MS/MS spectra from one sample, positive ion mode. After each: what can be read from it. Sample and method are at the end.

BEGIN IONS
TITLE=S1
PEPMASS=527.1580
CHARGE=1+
103.0688 4
131.0121 5
173.8058 5
203.0311 4
203.0515 8
205.9166 5
307.2291 5
347.0939 10 C12H20NaO10+ (C6H12O6 lost)
365.1065 24
433.7506 5
527.1583 100 C18H32NaO16+ precursor
END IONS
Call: Ion C18H32NaO16+, likely [M+Na]+ of C18H32O16; structure open. Class: Organooxygen compounds. (p = 0.81). RT 17 s.

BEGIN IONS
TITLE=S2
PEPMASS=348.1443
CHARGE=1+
81.0701 9 C6H9+
107.0855 15 C8H11+
121.1012 14 C9H13+
131.0855 11 C10H11+
135.1163 11 C10H15+
147.1166 13 C11H15+
157.1015 11 C12H13+ (C6H9NO6 lost)
159.1168 30 C12H15+ (C6H7NO6 lost)
171.1171 23 C13H15+ (C5H7NO6 lost)
183.1170 9 C14H15+ (C4H7NO6 lost)
187.1120 10 C13H15O+ (C5H7NO5 lost)
201.1273 13 C14H17O+ (C4H5NO5 lost)
241.1944 14
265.1956 10
267.1016 33 C17H15O3+ (CH7NO3 lost)
283.2039 29
295.0956 100 C18H15O4+ (2 H2O + NH3 lost)
295.2053 34
301.2154 58
313.1047 11
313.2141 28
331.2284 14
END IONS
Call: Ion C18H22NO6+, likely [M+NH4]+ of C18H18O6; structure open. This scan alone may not settle the call. (p = 0.83). RT 203 s.
Candidates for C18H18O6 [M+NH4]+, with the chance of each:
  O=C(O)CCc1ccc(O)c(-c2cc(CCC(=O)O)ccc2O)c1: 17%
  2,2-bis(3-hydroxyphenyl)hexanedioic acid, O=C(O)CCCC(C(=O)O)(c1cccc(O)c1)c1cccc(O)c1: 4%
  something else: 79%

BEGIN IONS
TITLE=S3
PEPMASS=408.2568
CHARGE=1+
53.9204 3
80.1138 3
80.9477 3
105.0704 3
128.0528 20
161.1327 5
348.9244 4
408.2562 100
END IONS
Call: By mass alone: 161.1327 C12H17+, 105.0704 C8H9+. Formula candidates: C23H38NO3S+ (score 0.40, explains 54%). RT 226 s.

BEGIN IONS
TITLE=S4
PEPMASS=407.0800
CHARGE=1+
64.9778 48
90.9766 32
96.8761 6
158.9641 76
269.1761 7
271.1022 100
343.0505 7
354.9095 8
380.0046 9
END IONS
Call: Likely inorganic or metal-containing ion. (p = 0.80). RT 239 s.

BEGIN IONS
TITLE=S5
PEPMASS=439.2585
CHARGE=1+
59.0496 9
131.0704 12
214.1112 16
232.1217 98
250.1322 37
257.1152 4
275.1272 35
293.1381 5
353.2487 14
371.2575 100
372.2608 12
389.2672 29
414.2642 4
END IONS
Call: By mass alone: 131.0704 C6H11O3+, 59.0496 C3H7O+. RT 254 s.

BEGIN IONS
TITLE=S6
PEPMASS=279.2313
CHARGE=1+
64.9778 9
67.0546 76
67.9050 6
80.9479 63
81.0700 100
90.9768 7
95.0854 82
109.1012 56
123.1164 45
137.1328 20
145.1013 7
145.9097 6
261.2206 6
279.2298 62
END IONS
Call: Formula candidates: C18H31O2+ (score 0.93, explains 72%). Under C18H31O2+: peaks explained: 261.2206 C18H29O+, 145.1013 C11H13+, 137.1328 C10H17+, 123.1164 C9H15+, 109.1012 C8H13+, 95.0854 C7H11+, 81.0700 C6H9+, 67.0546 C5H7+. RT 448 s.

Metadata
Organism: Rattus
Mass spectrometer: Q Exactive
Preparation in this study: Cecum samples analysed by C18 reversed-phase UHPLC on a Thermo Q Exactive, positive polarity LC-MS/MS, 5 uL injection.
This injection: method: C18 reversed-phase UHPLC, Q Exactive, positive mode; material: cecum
Project: SEED - Rat Cecum
MassIVE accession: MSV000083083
